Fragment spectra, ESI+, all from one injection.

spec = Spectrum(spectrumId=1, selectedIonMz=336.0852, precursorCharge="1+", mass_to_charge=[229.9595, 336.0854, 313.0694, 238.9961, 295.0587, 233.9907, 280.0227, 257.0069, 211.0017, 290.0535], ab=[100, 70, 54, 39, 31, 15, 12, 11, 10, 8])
Neutral losses: C4H8 to 280.0227. Formula: undetermined. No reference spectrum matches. Elutes at 594 s.

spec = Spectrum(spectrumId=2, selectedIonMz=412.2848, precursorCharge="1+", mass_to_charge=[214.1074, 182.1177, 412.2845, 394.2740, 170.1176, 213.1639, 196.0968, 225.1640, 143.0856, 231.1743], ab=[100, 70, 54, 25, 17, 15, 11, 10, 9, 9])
Ion formula C26H38NO3+; adduct and structure open. Confidence 0.99. Elutes at 570 s.
Peaks:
  m/z 412.2845 C26H38NO3+ precursor
  m/z 394.2740 C26H36NO2+
  m/z 231.1743 C16H23O+
  m/z 225.1640 C17H21+
  m/z 213.1639 C16H21+
  m/z 196.0968 C10H14NO3+
  m/z 182.1177 C10H16NO2+
  m/z 170.1176 C9H16NO2+
  m/z 143.0856 C11H11+

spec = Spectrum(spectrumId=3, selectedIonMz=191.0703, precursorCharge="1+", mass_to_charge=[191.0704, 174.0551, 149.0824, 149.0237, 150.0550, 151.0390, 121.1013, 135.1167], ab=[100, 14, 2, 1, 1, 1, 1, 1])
Ion formula C11H11O3+; adduct and structure open. This scan alone may not settle the call. Elutes at 577 s.

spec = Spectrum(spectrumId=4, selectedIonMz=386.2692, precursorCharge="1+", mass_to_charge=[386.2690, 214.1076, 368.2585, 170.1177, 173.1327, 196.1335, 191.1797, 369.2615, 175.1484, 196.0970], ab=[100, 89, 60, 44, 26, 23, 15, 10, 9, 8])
C24H36NO3+; most likely C24H35NO3 as [M+H]+. No structure assigned. Confidence 0.92. Elutes at 591 s.
Peaks:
  m/z 386.2690 C24H36NO3+ precursor
  m/z 368.2585 C24H34NO2+
  m/z 196.1335 C11H18NO2+
  m/z 196.0970 C10H14NO3+
  m/z 191.1797 C14H23+
  m/z 175.1484 C13H19+
  m/z 173.1327 C13H17+
  m/z 170.1177 C9H16NO2+

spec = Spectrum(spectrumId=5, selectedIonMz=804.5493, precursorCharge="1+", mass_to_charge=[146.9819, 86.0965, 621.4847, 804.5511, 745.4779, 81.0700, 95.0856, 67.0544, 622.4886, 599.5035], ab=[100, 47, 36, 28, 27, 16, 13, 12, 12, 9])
Tentatively the lipid PC 36:4 (C44H80NO8P, [M+Na]+). Confidence 0.60. Elutes at 552 s.
Peaks:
  m/z 804.5511 C44H80NNaO8P+ precursor
  m/z 745.4779 C41H71NaO8P+
  m/z 146.9819 C2H5NaO4P+
  m/z 95.0856 C7H11+
  m/z 86.0965 C5H12N+
  m/z 81.0700 C6H9+
  m/z 67.0544 C5H7+

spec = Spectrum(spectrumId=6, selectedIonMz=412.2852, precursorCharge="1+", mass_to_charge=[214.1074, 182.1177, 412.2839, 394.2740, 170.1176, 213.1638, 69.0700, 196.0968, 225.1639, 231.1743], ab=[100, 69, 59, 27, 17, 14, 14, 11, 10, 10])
Ion formula C26H38NO3+; adduct and structure open. Confidence 0.99. Elutes at 560 s.
Peaks:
  m/z 412.2839 C26H38NO3+ precursor
  m/z 394.2740 C26H36NO2+
  m/z 231.1743 C16H23O+
  m/z 225.1639 C17H21+
  m/z 213.1638 C16H21+
  m/z 196.0968 C10H14NO3+
  m/z 182.1177 C10H16NO2+
  m/z 170.1176 C9H16NO2+
  m/z 69.0700 C5H9+

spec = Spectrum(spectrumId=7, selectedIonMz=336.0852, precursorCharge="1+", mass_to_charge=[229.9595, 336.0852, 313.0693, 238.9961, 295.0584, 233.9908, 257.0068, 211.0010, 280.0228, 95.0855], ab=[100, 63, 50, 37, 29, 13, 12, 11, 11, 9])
Neutral losses: C4H8 to 280.0228. Fragments with one fitting formula: 95.0855 C7H11+. Formula: undetermined. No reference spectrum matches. Elutes at 579 s.

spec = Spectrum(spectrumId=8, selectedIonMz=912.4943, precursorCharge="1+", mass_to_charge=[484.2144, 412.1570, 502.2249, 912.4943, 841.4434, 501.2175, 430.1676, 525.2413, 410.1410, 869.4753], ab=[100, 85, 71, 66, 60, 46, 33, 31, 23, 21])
Formula: undetermined. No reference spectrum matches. Elutes at 583 s.

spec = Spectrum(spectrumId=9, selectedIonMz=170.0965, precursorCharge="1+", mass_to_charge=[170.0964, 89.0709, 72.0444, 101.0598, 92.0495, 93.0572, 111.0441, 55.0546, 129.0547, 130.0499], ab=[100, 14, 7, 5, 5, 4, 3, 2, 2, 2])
Ion formula C12H12N+; adduct and structure open. Elutes at 558 s.

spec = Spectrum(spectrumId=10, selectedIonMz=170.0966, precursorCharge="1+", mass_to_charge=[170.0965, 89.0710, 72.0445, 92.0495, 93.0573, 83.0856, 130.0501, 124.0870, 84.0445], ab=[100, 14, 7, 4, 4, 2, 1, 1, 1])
Ion formula C12H12N+; adduct and structure open. Elutes at 590 s.

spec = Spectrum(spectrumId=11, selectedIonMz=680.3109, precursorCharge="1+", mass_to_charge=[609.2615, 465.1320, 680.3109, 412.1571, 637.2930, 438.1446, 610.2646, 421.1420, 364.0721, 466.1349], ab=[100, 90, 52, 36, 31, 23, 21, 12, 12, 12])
Formula: undetermined. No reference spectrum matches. Elutes at 591 s.

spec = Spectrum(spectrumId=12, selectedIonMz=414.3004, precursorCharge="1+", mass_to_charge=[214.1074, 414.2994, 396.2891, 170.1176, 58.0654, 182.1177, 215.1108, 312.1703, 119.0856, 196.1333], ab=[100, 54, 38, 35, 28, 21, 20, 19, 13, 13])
C26H40NO3+; most likely C26H39NO3 as [M+H]+. No structure assigned. Elutes at 558 s.

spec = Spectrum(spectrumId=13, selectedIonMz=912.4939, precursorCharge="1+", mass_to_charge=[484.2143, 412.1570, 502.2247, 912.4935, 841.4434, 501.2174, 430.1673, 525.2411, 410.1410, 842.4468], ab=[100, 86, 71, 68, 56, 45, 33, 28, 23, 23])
Formula: undetermined. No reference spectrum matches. Elutes at 572 s.

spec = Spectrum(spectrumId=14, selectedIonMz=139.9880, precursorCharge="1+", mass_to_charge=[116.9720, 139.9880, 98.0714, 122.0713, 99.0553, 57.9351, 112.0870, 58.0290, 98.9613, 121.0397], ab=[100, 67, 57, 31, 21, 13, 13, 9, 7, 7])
Formula: undetermined. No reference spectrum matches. Elutes at 562 s.

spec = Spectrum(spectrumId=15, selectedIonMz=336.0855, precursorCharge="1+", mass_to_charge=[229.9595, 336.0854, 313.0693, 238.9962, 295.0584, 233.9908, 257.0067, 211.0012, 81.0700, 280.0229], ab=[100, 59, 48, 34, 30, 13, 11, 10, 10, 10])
Fragments with one fitting formula: 81.0700 C6H9+. Formula: undetermined. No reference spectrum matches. Elutes at 557 s.

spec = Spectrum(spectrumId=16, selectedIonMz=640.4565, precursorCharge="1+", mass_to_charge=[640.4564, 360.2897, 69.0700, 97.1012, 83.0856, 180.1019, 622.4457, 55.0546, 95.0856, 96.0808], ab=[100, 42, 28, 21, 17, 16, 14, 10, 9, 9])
Best ion formula, uncertain: C39H62NO6+. Confidence 0.80. Elutes at 550 s.
Peaks:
  m/z 640.4564 C39H62NO6+ precursor
  m/z 622.4457 C39H60NO5+
  m/z 360.2897 C23H38NO2+
  m/z 180.1019 C10H14NO2+
  m/z 97.1012 C7H13+
  m/z 96.0808 C6H10N+
  m/z 95.0856 C7H11+
  m/z 83.0856 C6H11+
  m/z 69.0700 C5H9+
  m/z 55.0546 C4H7+

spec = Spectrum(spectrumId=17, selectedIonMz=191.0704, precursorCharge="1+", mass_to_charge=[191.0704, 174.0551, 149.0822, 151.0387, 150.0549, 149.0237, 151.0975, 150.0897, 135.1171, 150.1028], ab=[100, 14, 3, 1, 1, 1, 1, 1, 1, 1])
Ion formula C11H11O3+; adduct and structure open. This scan alone may not settle the call. Elutes at 588 s.

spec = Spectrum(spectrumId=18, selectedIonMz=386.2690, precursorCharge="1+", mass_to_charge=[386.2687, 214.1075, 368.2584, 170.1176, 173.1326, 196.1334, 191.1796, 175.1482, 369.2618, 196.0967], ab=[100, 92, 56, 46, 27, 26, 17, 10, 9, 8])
C24H36NO3+; most likely C24H35NO3 as [M+H]+. No structure assigned. Confidence 0.92. Elutes at 547 s.
Peaks:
  m/z 386.2687 C24H36NO3+ precursor
  m/z 368.2584 C24H34NO2+
  m/z 196.1334 C11H18NO2+
  m/z 196.0967 C10H14NO3+
  m/z 191.1796 C14H23+
  m/z 175.1482 C13H19+
  m/z 173.1326 C13H17+
  m/z 170.1176 C9H16NO2+

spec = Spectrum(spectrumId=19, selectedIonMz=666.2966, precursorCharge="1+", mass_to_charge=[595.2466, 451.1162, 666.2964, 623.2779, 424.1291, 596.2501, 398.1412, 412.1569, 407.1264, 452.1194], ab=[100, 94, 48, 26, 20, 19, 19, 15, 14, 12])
Formula: undetermined. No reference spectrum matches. Elutes at 552 s.

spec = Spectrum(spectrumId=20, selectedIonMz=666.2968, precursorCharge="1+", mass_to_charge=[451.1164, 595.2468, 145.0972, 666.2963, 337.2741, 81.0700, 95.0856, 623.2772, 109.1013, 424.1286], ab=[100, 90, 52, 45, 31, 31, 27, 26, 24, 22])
Fragments with one fitting formula: 145.0972 C6H13N2O2+, 109.1013 C8H13+, 95.0856 C7H11+, 81.0700 C6H9+. Formula: undetermined. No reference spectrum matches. Elutes at 575 s.

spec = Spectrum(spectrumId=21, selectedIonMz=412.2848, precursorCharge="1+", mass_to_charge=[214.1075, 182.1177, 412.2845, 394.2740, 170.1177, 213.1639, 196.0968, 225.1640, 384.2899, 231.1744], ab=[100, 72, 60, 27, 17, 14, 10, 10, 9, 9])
Ion formula C26H38NO3+; adduct and structure open. Likely class: Prenol lipids. Confidence 0.99. Elutes at 591 s.
Peaks:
  m/z 412.2845 C26H38NO3+ precursor
  m/z 394.2740 C26H36NO2+
  m/z 384.2899 C25H38NO2+
  m/z 231.1744 C16H23O+
  m/z 225.1640 C17H21+
  m/z 213.1639 C16H21+
  m/z 196.0968 C10H14NO3+
  m/z 182.1177 C10H16NO2+
  m/z 170.1177 C9H16NO2+

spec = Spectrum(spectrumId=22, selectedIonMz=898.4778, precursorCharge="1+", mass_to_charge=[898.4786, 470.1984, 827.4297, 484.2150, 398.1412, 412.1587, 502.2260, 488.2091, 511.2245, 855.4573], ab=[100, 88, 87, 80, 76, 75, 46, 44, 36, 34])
Formula: undetermined. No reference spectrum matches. Elutes at 595 s.

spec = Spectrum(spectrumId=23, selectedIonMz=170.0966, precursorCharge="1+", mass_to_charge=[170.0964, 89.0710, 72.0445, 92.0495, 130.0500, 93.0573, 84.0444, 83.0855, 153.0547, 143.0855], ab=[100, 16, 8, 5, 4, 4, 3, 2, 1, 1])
Ion formula C12H12N+; adduct and structure open. Elutes at 547 s.

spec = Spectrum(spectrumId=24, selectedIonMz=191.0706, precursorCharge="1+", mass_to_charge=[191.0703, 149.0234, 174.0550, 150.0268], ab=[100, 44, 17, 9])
Reads as calcium adduct ion (CaC5H15N2O3+). This scan alone may not settle the call. Confidence 0.73. Elutes at 556 s.

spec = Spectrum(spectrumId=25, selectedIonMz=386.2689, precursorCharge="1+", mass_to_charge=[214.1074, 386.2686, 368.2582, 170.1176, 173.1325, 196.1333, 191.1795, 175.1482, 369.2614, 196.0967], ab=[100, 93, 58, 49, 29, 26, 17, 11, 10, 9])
C24H36NO3+; most likely C24H35NO3 as [M+H]+. No structure assigned. Confidence 0.92. Elutes at 569 s.
Peaks:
  m/z 386.2686 C24H36NO3+ precursor
  m/z 368.2582 C24H34NO2+
  m/z 196.1333 C11H18NO2+
  m/z 196.0967 C10H14NO3+
  m/z 191.1795 C14H23+
  m/z 175.1482 C13H19+
  m/z 173.1325 C13H17+
  m/z 170.1176 C9H16NO2+

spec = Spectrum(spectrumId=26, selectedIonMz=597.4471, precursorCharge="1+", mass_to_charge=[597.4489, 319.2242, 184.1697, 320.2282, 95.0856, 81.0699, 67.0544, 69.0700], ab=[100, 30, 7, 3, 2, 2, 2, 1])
Best ion formula, uncertain: C36H62NaO5+. Confidence 0.66. Elutes at 555 s.
Peaks:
  m/z 597.4489 C36H62NaO5+ precursor
  m/z 319.2242 C18H32NaO3+
  m/z 95.0856 C7H11+
  m/z 81.0699 C6H9+
  m/z 69.0700 C5H9+
  m/z 67.0544 C5H7+
Structure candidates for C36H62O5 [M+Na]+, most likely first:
  9% CCC=CCC=CCC(O)CCCCCCCCC(=O)OC(CC=CCC=CCC)CCCCCCCCC(=O)O
  7% CCCCCC1OC1CC=CCCCCCCCC(=O)OC(=O)CCCCCCCC=CCC1OC1CCCCC (in silico)
  3% CCC=CCCC(O)CC=CCCCCCCCC(=O)OC(CC=CCCCCCCCC(=O)O)CCC=CCC
  81% something else

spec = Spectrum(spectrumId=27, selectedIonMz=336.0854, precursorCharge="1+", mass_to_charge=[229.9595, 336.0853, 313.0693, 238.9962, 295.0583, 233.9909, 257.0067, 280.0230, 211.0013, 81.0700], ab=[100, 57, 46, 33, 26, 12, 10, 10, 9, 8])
Neutral losses: C4H8 to 280.0230. Fragments with one fitting formula: 81.0700 C6H9+. Formula: undetermined. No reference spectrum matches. Elutes at 568 s.

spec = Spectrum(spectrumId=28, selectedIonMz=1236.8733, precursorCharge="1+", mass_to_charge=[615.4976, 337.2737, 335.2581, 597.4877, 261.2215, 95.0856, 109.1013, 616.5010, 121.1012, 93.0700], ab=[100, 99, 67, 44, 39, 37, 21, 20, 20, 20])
Fragments with one fitting formula: 121.1012 C9H13+, 109.1013 C8H13+, 95.0856 C7H11+, 93.0700 C7H9+. Formula: undetermined. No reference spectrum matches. Elutes at 566 s.

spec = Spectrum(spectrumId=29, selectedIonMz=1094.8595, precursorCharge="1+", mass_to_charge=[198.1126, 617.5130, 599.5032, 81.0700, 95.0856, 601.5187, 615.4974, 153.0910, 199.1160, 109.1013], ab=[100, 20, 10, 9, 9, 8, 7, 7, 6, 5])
Fragments with one fitting formula: 95.0856 C7H11+, 81.0700 C6H9+. Formula: undetermined. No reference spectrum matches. Elutes at 592 s.

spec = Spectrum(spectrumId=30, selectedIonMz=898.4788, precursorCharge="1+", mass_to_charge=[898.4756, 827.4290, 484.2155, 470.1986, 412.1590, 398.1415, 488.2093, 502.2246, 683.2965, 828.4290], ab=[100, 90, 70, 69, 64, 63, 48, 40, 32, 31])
Formula: undetermined. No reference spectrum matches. Elutes at 567 s.

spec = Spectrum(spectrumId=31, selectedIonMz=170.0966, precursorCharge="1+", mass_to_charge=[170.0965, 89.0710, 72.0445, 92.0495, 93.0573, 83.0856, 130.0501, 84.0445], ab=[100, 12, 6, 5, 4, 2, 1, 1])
Ion formula C12H12N+; adduct and structure open. Elutes at 568 s.

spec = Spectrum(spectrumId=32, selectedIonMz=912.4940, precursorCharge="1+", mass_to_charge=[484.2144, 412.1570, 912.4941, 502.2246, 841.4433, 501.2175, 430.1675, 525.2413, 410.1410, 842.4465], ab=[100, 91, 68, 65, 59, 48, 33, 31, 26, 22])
Formula: undetermined. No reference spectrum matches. Elutes at 551 s.

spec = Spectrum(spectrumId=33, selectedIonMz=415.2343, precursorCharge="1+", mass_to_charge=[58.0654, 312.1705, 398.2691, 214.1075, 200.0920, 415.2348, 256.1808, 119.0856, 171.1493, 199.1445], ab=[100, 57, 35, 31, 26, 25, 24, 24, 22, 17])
[M+H]+ of C22H30N4O4; probably Tentoxin, CC(C)CC1NC(=O)C(C)N(C)C(=O)CNC(=O)C(=Cc2ccccc2)N(C)C1=O or a near isomer. Likely class: Carboxylic acids and derivatives. Confidence 0.71. Elutes at 597 s.
Peaks:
  m/z 415.2348 C22H31N4O4+ precursor
  m/z 312.1705 C18H22N3O2+
  m/z 256.1808 C16H22N3+
  m/z 214.1075 C10H16NO4+
  m/z 200.0920 C9H14NO4+
  m/z 199.1445 C10H19N2O2+
  m/z 171.1493 C9H19N2O+
  m/z 119.0856 C9H11+
  m/z 58.0654 C3H8N+
Structure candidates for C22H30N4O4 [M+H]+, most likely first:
  71% Tentoxin, CC(C)CC1NC(=O)C(C)N(C)C(=O)CNC(=O)C(=Cc2ccccc2)N(C)C1=O
  3% CC(C)CC1NC(=O)C(=Cc2ccccc2)N(C)C(=O)CNC(=O)C(C)N(C)C1=O
  26% something else

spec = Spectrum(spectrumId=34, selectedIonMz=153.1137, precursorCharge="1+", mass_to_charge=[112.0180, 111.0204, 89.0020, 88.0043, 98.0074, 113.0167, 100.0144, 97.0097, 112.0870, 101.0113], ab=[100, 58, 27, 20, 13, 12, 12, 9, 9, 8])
Ion formula C7H13N4+; adduct and structure open. This scan alone may not settle the call. Much of the strong signal is not assigned to this ion. Elutes at 590 s.

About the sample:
Sample origin: Alternaria
Acquired on: Q Exactive
Time: 3 weeks
Method: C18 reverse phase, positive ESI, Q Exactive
Material: fungal culture extract
Extract: ethyl acetate
Data set: Chemical and Genetic Fungal Diversity
